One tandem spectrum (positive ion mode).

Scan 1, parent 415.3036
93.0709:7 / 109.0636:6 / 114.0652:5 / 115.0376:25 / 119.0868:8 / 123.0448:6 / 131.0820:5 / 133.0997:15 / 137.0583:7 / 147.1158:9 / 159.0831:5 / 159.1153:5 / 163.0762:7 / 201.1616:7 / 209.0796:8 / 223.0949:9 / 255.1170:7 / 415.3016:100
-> Small ions: 119.0868 C9H11+, 114.0652 C4H8N3O+, 93.0709 C7H9+. Ranked ion formulas (unconfirmed): C21H44NaO6+ (82% of fragment height). Elutes at 394 s.

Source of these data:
Source: Ceratotherium simum simum
MS platform: maXis
Preparation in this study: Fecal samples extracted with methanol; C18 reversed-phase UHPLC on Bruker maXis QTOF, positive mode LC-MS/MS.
Run details: material: feces; method: C18 UHPLC, Bruker maXis QTOF, positive mode; extract: methanol
Project: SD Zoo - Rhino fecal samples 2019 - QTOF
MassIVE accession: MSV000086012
